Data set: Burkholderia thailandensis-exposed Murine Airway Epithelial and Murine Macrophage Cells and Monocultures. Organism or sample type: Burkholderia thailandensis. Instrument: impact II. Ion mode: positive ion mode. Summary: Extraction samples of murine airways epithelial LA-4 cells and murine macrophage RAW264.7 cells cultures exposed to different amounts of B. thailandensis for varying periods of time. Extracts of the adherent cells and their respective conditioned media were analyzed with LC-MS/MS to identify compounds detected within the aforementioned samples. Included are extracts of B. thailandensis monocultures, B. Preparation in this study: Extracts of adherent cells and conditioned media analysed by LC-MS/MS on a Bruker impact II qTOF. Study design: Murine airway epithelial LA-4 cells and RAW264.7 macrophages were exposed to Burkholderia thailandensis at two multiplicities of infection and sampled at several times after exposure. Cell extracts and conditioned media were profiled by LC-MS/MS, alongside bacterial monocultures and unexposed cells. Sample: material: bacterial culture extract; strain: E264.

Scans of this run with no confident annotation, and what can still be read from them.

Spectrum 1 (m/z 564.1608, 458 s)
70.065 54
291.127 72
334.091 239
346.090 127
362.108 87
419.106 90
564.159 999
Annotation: By mass alone: 70.065 C4H8N+. Tentative formulas, best first: C19H36NO14P2+ 0.19.

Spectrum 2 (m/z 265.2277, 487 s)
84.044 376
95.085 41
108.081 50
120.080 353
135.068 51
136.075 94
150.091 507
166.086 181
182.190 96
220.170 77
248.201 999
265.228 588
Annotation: Tentative composition C16H29N2O+. Estimated probability 0.84.
Fragment ions: 84.044 C4H6NO+; 95.085 C7H11+; 108.081 C7H10N+; 120.080 C8H10N+; 136.075 C8H10NO+; 150.091 C9H12NO+; 182.190 C12H24N+; 220.170 C14H22NO+; 248.201 C16H26NO+; 265.228 C16H29N2O+ (precursor)

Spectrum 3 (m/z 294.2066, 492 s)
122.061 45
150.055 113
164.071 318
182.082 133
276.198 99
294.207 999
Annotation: Likely formula C17H27NO3 ([M+H]+, ion C17H28NO3+). Estimated probability 0.84.
Fragment ions: 122.061 C7H8NO+; 150.055 C8H8NO2+; 164.071 C9H10NO2+; 182.082 C9H12NO3+; 294.207 C17H28NO3+ (precursor)

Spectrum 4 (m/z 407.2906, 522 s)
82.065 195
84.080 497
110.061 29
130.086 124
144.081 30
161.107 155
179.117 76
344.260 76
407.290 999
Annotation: Likely formula C23H38N2O4 ([M+H]+, ion C23H39N2O4+). Estimated probability 0.72.
Fragment ions: 82.065 C5H8N+; 84.080 C5H10N+; 110.061 C6H8NO+; 130.086 C6H12NO2+; 144.081 C10H10N+; 161.107 C10H13N2+; 179.117 C10H15N2O+; 407.290 C23H39N2O4+ (precursor)

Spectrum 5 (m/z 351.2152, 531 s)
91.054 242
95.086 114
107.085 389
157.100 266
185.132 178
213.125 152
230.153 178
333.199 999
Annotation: By mass alone: 95.086 C7H11+, 91.054 C7H7+.

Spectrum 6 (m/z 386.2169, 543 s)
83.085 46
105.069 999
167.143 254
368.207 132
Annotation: Tentative composition C19H32NO7+. Estimated probability 0.50.
Fragment ions: 83.085 C6H11+; 105.069 C8H9+; 167.143 C11H19O+; 368.207 C19H30NO6+

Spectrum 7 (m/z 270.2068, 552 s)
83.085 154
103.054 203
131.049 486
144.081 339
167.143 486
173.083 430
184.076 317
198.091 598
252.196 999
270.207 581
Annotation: Neutral losses: H2O to 252.196. By mass alone: 167.143 C11H19O+.

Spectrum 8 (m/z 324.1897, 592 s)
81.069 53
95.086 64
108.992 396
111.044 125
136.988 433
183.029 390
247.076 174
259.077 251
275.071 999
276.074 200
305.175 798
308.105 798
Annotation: By mass alone: 111.044 C6H7O2+, 95.086 C7H11+.

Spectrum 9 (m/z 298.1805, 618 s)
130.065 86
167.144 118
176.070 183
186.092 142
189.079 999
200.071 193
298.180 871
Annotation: Tentative composition C19H24NO2+. Estimated probability 0.73.
Fragment ions: 130.065 C9H8N+; 167.144 C11H19O+; 176.070 C10H10NO2+; 186.092 C12H12NO+; 189.079 C11H11NO2+•; 200.071 C12H10NO2+; 298.180 C19H24NO2+ (precursor)

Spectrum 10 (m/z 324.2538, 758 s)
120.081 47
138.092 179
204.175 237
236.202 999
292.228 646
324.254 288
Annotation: Tentative composition C19H34NO3+. Estimated probability 0.87.
Fragment ions: 120.081 C8H10N+; 138.092 C8H12NO+; 204.175 C14H22N+; 236.202 C15H26NO+; 292.228 C18H30NO2+; 324.254 C19H34NO3+ (precursor)

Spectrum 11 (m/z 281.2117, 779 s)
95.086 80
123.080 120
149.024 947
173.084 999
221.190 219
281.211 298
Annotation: Neutral losses: C2H4O2 to 221.190. By mass alone: 95.086 C7H11+.

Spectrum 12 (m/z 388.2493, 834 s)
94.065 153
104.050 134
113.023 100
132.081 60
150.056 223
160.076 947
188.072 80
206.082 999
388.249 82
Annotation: By mass alone: 132.081 C9H10N+, 113.023 C5H5O3+, 104.050 C7H6N+, 94.065 C6H8N+.

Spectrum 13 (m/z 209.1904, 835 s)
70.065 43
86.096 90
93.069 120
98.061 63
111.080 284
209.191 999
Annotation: By mass alone: 111.080 C7H11O+.

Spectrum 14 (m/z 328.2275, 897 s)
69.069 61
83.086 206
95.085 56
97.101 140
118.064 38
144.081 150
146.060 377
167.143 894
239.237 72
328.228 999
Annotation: Tentative formulas, best first: C21H30NO2+ 0.85. Top candidate: [M+H]+ of C21H29NO2. Under C21H30NO2+: main product ions: 167.143 C11H19O+, 146.060 C9H8NO+, 144.081 C10H10N+, 118.064 C8H8N+, 97.101 C7H13+, 95.085 C7H11+, 83.086 C6H11+, 69.069 C5H9+.

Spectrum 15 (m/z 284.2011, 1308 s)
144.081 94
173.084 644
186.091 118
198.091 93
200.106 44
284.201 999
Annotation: [M+H]+ of C19H25NO; a weak lead is 3-methyl-2-[(E)-non-2-enyl]-1H-quinolin-4-one, CCCCCCC=CCc1[nH]c2ccccc2c(=O)c1C or something close to it. Estimated probability 0.51.
Structure candidates for C19H25NO [M+H]+, most likely first: 30% 3-methyl-2-[(E)-non-2-enyl]-1H-quinolin-4-one, CCCCCCC=CCc1[nH]c2ccccc2c(=O)c1C; 70% something else
Fragment ions: 144.081 C10H10N+; 173.084 C11H11NO+•; 186.091 C12H12NO+; 198.091 C13H12NO+; 200.106 C13H14NO+; 284.201 C19H26NO+ (precursor)
